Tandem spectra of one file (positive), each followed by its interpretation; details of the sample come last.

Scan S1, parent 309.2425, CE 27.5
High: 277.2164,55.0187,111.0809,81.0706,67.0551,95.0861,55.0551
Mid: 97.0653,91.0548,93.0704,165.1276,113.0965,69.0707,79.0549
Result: Likely formula C19H32O3 ([M+H]+, ion C19H33O3+). (p = 0.95).
Ranked candidates for C19H32O3 [M+H]+: 0.10 CCCCCCC1C=CC(=O)C1CCCCCCC(=O)OC; 0.90 other
Fragment ions: 55.0187 = C3H3O+; 55.0551 = C4H7+; 67.0551 = C5H7+; 69.0707 = C5H9+; 79.0549 = C6H7+; 81.0706 = C6H9+; 91.0548 = C7H7+; 93.0704 = C7H9+; 95.0861 = C7H11+; 97.0653 = C6H9O+; 111.0809 = C7H11O+ loss of C12H22O2; 113.0965 = C7H13O+ loss of C12H20O2; 165.1276 = C11H17O+ loss of C8H16O2; 277.2164 = C18H29O2+ loss of CH4O

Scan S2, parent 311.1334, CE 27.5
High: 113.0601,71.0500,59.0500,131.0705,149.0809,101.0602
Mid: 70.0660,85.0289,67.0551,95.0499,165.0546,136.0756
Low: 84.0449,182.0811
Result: Neutral losses: C6H10O5 to 149.0809, C6H12O6 to 131.0705. By mass alone: 149.0809 C6H13O4+, 136.0756 C8H10NO+, 131.0705 C6H11O3+, 113.0601 C6H9O2+, 101.0602 C5H9O2+, 85.0289 C4H5O2+.

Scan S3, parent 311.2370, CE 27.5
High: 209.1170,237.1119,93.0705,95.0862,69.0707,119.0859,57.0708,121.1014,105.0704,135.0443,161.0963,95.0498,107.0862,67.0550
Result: The ion is C22H31O+. (p = 0.99).
Ranked candidates: 0.07 Desogestrel, C#CC1(O)CCC2C3CCC4=CCCCC4C3C(=C)CC21CC as [M+H]+; 0.07 CC(C=CC=C(C)C1=CC2=C(C)CCCC2(C)CCC1)=CC=O as [M+H]+; 0.06 CC(C=CC=C(C)C1=CC2=C(CCC1)CCCC2(C)C)=CC=O as [M+H]+; 0.04 CC12Cc3cocc3CC1CCC1C2CCC2(C)C1CCC2(C)O as [M+H-H2O]+; 0.76 other
Fragment ions: 57.0708 = C4H9+; 67.0550 = C5H7+; 69.0707 = C5H9+; 93.0705 = C7H9+; 95.0498 = C6H7O+; 95.0862 = C7H11+; 105.0704 = C8H9+; 107.0862 = C8H11+; 119.0859 = C9H11+ loss of C13H20O; 121.1014 = C9H13+ loss of C13H18O; 161.0963 = C11H13O+ loss of C11H18

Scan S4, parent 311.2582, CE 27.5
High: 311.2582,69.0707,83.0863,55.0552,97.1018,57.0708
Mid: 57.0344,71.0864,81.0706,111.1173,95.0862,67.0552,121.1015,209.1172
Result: A weak lead: MG 16:1, C19H36O4, [M+H-H2O]+. (p = 0.52).
Fragment ions: 55.0552 = C4H7+; 57.0344 = C3H5O+; 57.0708 = C4H9+; 67.0552 = C5H7+; 69.0707 = C5H9+; 71.0864 = C5H11+; 81.0706 = C6H9+; 83.0863 = C6H11+; 95.0862 = C7H11+; 97.1018 = C7H13+; 111.1173 = C8H15+; 121.1015 = C9H13+ loss of C10H22O3; 311.2582 = C19H35O3+ (precursor)

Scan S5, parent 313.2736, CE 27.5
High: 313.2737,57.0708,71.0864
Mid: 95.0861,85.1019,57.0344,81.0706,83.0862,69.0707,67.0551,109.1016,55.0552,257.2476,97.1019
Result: Likely the lipid MG 16:0 (C19H38O4, [M+H-H2O]+). (p = 0.84).
Fragment ions: 55.0552 = C4H7+; 57.0344 = C3H5O+; 57.0708 = C4H9+; 67.0551 = C5H7+; 69.0707 = C5H9+; 71.0864 = C5H11+; 81.0706 = C6H9+; 83.0862 = C6H11+; 85.1019 = C6H13+; 95.0861 = C7H11+; 97.1019 = C7H13+; 109.1016 = C8H13+; 257.2476 = C16H33O2+ loss of C3H4O; 313.2737 = C19H37O3+ (precursor)

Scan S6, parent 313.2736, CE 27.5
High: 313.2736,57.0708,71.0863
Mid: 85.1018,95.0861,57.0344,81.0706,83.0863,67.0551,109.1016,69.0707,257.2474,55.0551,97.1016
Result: Likely the lipid MG 16:0 (C19H38O4, [M+H-H2O]+). (p = 0.84).
Fragment ions: 55.0551 = C4H7+; 57.0344 = C3H5O+; 57.0708 = C4H9+; 67.0551 = C5H7+; 69.0707 = C5H9+; 71.0863 = C5H11+; 81.0706 = C6H9+; 83.0863 = C6H11+; 85.1018 = C6H13+; 95.0861 = C7H11+; 97.1016 = C7H13+; 109.1016 = C8H13+; 257.2474 = C16H33O2+ loss of C3H4O; 313.2736 = C19H37O3+ (precursor)

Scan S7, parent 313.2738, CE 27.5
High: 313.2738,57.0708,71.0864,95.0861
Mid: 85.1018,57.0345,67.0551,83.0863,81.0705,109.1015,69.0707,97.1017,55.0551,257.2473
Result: Likely the lipid MG 16:0 (C19H38O4, [M+H-H2O]+). (p = 0.83).
Fragment ions: 55.0551 = C4H7+; 57.0345 = C3H5O+; 57.0708 = C4H9+; 67.0551 = C5H7+; 69.0707 = C5H9+; 71.0864 = C5H11+; 81.0705 = C6H9+; 83.0863 = C6H11+; 85.1018 = C6H13+; 95.0861 = C7H11+; 97.1017 = C7H13+; 109.1015 = C8H13+; 257.2473 = C16H33O2+ loss of C3H4O; 313.2738 = C19H37O3+ (precursor)

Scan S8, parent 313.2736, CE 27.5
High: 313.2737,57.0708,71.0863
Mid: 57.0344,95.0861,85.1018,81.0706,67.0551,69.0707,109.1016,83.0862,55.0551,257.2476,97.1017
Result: Likely the lipid MG 16:0 (C19H38O4, [M+H-H2O]+). (p = 0.84).
Fragment ions: 55.0551 = C4H7+; 57.0344 = C3H5O+; 57.0708 = C4H9+; 67.0551 = C5H7+; 69.0707 = C5H9+; 71.0863 = C5H11+; 81.0706 = C6H9+; 83.0862 = C6H11+; 85.1018 = C6H13+; 95.0861 = C7H11+; 97.1017 = C7H13+; 109.1016 = C8H13+; 257.2476 = C16H33O2+ loss of C3H4O; 313.2737 = C19H37O3+ (precursor)

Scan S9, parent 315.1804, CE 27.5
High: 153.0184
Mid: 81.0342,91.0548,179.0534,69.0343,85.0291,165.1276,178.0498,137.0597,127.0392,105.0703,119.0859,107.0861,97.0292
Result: Likely formula C16H26O6 ([M+H]+, ion C16H27O6+). (p = 0.76).
Ranked candidates for C16H26O6 [M+H]+: 0.08 Carveol glucoside, C=C(C)C1CC=C(C)C(OC2OC(CO)C(O)C(O)C2O)C1; 0.06 Perilloside A, C=C(C)C1CC=C(COC2OC(CO)C(O)C(O)C2O)CC1; 0.86 other
Fragment ions: 69.0343 = C4H5O+; 81.0342 = C5H5O+; 85.0291 = C4H5O2+; 91.0548 = C7H7+; 97.0292 = C5H5O2+; 105.0703 = C8H9+; 107.0861 = C8H11+; 119.0859 = C9H11+ loss of C7H16O6; 127.0392 = C6H7O3+ loss of C10H20O3; 137.0597 = C8H9O2+ loss of C8H18O4; 153.0184 = C7H5O4+ loss of C9H22O2; 165.1276 = C11H17O+ loss of C5H10O5

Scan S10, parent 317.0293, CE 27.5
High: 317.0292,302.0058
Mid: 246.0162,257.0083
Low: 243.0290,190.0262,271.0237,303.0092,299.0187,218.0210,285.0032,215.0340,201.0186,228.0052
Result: [M+H]+ of C15H8O8; a weak lead is COc1cc2c(=O)oc3c(O)c(O)cc4c(=O)oc(c1O)c2c34 or something close to it. (p = 0.50).
Fragment ions: 243.0290 = C13H7O5+ loss of C2H2O3; 317.0292 = C15H9O8+ (precursor)

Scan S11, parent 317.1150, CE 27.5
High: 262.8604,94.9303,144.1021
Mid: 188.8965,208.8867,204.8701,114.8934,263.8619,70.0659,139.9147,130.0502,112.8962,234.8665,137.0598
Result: By mass alone: 144.1021 C7H14NO2+, 137.0598 C8H9O2+, 130.0502 C5H8NO3+.

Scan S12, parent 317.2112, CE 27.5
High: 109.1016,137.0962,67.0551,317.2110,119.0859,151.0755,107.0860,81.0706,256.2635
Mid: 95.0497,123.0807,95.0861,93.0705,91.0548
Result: By mass alone: 151.0755 C9H11O2+, 137.0962 C9H13O+, 123.0807 C8H11O+, 119.0859 C9H11+, 109.1016 C8H13+, 107.0860 C8H11+, 95.0861 C7H11+, 95.0497 C6H7O+, 93.0705 C7H9+, 91.0548 C7H7+. Possible markers: 91.0548 (benzyl or tropylium).

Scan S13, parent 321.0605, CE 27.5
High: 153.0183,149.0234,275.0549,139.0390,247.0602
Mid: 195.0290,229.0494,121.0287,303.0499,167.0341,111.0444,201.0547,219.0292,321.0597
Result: Tentatively Dihydromyricetin, O=C1c2c(O)cc(O)cc2OC(c2cc(O)c(O)c(O)c2)C1O (C15H12O8, [M+H]+). Likely class: Flavonoids. (p = 0.64).
Ranked candidates for C15H12O8 [M+H]+: 0.64 Dihydromyricetin, O=C1c2c(O)cc(O)cc2OC(c2cc(O)c(O)c(O)c2)C1O; 0.15 O=C1C(O)c2c(O)cc(O)cc2OC1c1ccc(O)c(O)c1O; 0.05 O=C1c2c(O)cc(O)cc2OC(c2cc(O)c(O)cc2O)C1O; 0.05 O=C1c2c(O)cc(O)cc2OC(c2c(O)cc(O)cc2O)C1O; 0.11 other
Fragment ions: 111.0444 = C6H7O2+; 121.0287 = C7H5O2+; 139.0390 = C7H7O3+ loss of C8H6O5; 149.0234 = C8H5O3+ loss of C7H8O5; 153.0183 = C7H5O4+ loss of C8H8O4; 167.0341 = C8H7O4+ loss of C7H6O4; 195.0290 = C9H7O5+ loss of C6H6O3; 201.0547 = C12H9O3+ loss of C3H4O5; 219.0292 = C11H7O5+ loss of C4H6O3; 229.0494 = C13H9O4+ loss of C2H4O4; 247.0602 = C13H11O5+ loss of C2H2O3; 275.0549 = C14H11O6+ loss of CH2O2; 303.0499 = C15H11O7+ loss of H2O; 321.0597 = C15H13O8+ (precursor)

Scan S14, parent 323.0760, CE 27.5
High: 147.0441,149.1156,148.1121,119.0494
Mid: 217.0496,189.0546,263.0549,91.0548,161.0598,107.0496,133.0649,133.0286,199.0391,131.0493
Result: Likely formula C15H14O8 ([M+H]+, ion C15H15O8+). (p = 0.87).
Ranked candidates for C15H14O8 [M+H]+: 0.21 O=C1CC(c2ccc(O)cc2)C2(O1)C(=O)OC1C(O)COC12O; 0.04 O=C(C=Cc1ccc(O)cc1)OC1=C(O)C(=O)OC1C(O)CO; 0.03 O=C1CC(c2ccc(O)cc2)C2(O1)C(=O)OC(C(O)CO)C2=O (in silico); 0.72 other
Fragment ions: 91.0548 = C7H7+; 107.0496 = C7H7O+; 119.0494 = C8H7O+; 131.0493 = C9H7O+ loss of C6H8O7; 133.0286 = C8H5O2+ loss of C7H10O6; 133.0649 = C9H9O+ loss of C6H6O7; 147.0441 = C9H7O2+ loss of C6H8O6; 161.0598 = C10H9O2+ loss of C5H6O6; 189.0546 = C11H9O3+ loss of C4H6O5; 199.0391 = C12H7O3+ loss of C3H8O5; 217.0496 = C12H9O4+ loss of C3H6O4; 263.0549 = C13H11O6+ loss of C2H4O2

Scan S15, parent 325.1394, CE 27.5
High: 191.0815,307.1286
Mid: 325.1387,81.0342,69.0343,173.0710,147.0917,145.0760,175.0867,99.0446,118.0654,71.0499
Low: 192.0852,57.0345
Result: [M+H]+ of C15H20N2O6, probably Quinoxalinedione + 2Methyl +, Cc1cc2[nH]c(=O)c(=O)n(CC(O)C(O)C(O)CO)c2cc1C. (p = 0.83).
Ranked candidates for C15H20N2O6 [M+H]+: 0.83 Quinoxalinedione + 2Methyl +, Cc1cc2[nH]c(=O)c(=O)n(CC(O)C(O)C(O)CO)c2cc1C; 0.17 other
Fragment ions: 69.0343 = C4H5O+; 71.0499 = C4H7O+; 81.0342 = C5H5O+; 99.0446 = C5H7O2+; 118.0654 = C8H8N+; 145.0760 = C9H9N2+ loss of C6H12O6; 147.0917 = C9H11N2+ loss of C6H10O6; 173.0710 = C10H9N2O+ loss of C5H12O5; 175.0867 = C10H11N2O+ loss of C5H10O5; 191.0815 = C10H11N2O2+ (piece *n1c(=O)c(=O)[nH]c2cc(C)c(C)cc21); 307.1286 = C15H19N2O5+ loss of H2O; 325.1387 = C15H21N2O6+ (precursor)

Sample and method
Species named by the depositors: Persicaria chinensis
Instrument: Q Exactive
Title: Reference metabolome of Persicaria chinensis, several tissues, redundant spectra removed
